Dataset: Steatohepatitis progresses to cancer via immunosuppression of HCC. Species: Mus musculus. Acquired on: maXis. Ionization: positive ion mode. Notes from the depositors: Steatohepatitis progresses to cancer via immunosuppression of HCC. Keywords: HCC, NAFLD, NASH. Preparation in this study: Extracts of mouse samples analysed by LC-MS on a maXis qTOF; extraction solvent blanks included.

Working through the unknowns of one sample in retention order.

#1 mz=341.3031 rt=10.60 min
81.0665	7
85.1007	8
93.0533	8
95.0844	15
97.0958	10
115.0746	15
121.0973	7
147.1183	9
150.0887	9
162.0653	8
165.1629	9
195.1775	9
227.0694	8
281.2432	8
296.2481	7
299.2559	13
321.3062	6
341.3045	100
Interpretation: The ion is C21H41O3+. A better scan would help confirm this.

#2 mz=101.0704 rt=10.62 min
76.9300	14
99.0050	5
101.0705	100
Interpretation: Best ion formula, uncertain: C4H9N2O+. A better scan would help confirm this.

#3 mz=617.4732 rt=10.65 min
247.0936	2
252.0346	2
261.0711	1
301.2337	1
319.2227	47 (C18H32NaO3+)
320.2289	8
321.2377	33 (C18H34NaO3+)
322.2447	6
362.2587	2
379.0513	2
487.7626	2
605.3868	1
615.2620	2
615.3999	2
615.4346	3
617.4741	100 (C36H66NaO6+ precursor)
Interpretation: Likely formula C36H66O6 ([M+Na]+, ion C36H66NaO6+).

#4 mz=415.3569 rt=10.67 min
123.1164	3
125.1339	3
151.0751	100 (C9H11O2+)
152.0767	12
191.1085	28 (C12H15O2+)
205.1216	9 (C13H17O2+)
219.1374	3
268.3063	4
413.3811	3
415.3549	12 (C28H47O2+ precursor)
Interpretation: Best ion formula, uncertain: C28H47O2+. A better scan would help confirm this.
Structure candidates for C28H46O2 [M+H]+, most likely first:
  CC(=CCCC1(C)CCc2cc(O)c(C)c(C)c2O1)CCCC(C)CCCC(C)C: 0.11
  CC(=CCCC(C)CCCC1(C)CCc2cc(O)c(C)c(C)c2O1)CCCC(C)C: 0.09
  CC(C)=CCCC(C)CCCC(C)CCCC1(C)CCc2cc(O)c(C)c(C)c2O1: 0.08
  CC(C)=CCCC(C)CCCC(C)CCCC1(C)CCc2c(C)c(O)cc(C)c2O1: 0.07
  CC(=CCCC(C)CCCC1(C)CCc2c(C)c(O)cc(C)c2O1)CCCC(C)C: 0.04
  none of these: 0.61

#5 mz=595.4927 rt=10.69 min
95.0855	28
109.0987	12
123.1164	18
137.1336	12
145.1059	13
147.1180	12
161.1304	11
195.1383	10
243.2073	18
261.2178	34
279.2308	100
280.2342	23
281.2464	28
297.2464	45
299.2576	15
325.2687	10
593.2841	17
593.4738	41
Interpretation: The ion is C36H67O6+.

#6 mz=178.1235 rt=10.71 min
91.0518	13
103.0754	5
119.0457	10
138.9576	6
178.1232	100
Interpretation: Best ion formula, uncertain: C11H16NO+.

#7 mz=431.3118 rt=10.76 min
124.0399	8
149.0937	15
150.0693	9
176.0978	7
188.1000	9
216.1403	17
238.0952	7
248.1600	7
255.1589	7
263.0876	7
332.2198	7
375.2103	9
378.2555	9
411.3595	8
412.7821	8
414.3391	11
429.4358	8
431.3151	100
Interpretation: Best ion formula, uncertain: C25H44NaO4+. Another ion of the same compound would help confirm this.

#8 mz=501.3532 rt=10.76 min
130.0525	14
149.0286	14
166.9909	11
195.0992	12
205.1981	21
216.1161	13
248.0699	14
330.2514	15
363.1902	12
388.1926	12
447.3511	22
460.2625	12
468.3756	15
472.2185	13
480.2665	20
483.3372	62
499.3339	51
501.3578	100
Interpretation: Best ion formula, uncertain: C31H49O5+. A better scan would help confirm this. Much of the strong signal is not assigned to this ion.

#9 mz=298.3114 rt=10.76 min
83.0824	5
84.0907	6
130.1224	5 (C7H16NO+ loss of C12H24)
137.1355	6
141.1223	4
169.1190	5
173.0701	5
230.9454	5
238.2611	5
241.1010	6
256.2077	5
256.2627	100 (C16H34NO+ loss of C3H6)
257.2713	18
258.2685	4
258.9145	5
263.2133	8
279.2325	10
298.3091	53 (C19H40NO+ precursor)
Interpretation: Likely formula C19H39NO ([M+H]+, ion C19H40NO+). Class: Fatty Acyls. A better scan would help confirm this.
Structure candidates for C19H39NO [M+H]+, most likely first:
  Palmitoylisopropylamide, CCCCCCCCCCCCCCCC(=O)NC(C)C: 0.30
  Hexadecanoic acid propylamide, CCCCCCCCCCCCCCCC(=O)NCCC: 0.03
  none of these: 0.67

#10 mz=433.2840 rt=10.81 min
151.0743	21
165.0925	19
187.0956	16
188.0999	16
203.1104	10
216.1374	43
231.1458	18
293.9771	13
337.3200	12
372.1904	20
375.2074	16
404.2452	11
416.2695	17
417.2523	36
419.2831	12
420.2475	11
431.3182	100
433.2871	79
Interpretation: The ion is C28H37N2O2+. A better scan would help confirm this.

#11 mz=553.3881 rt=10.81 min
75.0445	8 (C3H7O2+)
145.0492	99 (C6H9O4+)
161.1331	10 (C12H17+)
176.1535	13
193.1654	12
205.1561	10
205.1985	13
217.1926	13 (C16H25+)
299.2293	15
339.2626	14
395.2621	8
405.2332	9
409.3442	100 (C29H45O+ loss of C6H8O4)
410.3462	31
537.0005	11
550.3865	9
551.3064	10
553.3815	25
Interpretation: Best ion formula, uncertain: C35H53O5+. A better scan would help confirm this.

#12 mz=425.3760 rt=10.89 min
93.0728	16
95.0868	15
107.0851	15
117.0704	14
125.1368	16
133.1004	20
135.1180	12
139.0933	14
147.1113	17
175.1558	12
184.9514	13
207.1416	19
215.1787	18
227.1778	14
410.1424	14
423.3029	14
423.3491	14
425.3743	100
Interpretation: Best ion formula, uncertain: C30H49O+.

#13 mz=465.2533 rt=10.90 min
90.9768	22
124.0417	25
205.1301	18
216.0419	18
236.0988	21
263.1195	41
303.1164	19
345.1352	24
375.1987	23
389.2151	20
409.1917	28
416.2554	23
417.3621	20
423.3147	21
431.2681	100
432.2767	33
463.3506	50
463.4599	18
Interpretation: Precursor loses H2S to 431.2681, C4H8 to 409.1917.

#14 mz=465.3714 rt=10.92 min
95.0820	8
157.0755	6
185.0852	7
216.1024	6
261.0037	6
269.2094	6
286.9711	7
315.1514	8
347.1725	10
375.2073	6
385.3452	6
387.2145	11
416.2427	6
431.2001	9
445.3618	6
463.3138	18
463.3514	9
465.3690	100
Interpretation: Best ion formula, uncertain: C30H50NaO2+. Another ion of the same compound would help confirm this.

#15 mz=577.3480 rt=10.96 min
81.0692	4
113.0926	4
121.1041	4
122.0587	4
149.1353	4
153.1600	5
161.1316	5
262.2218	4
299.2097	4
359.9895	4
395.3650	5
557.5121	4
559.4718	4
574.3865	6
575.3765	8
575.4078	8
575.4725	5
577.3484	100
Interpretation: Best ion formula, uncertain: C34H50NaO6+. Another ion of the same compound would help confirm this.
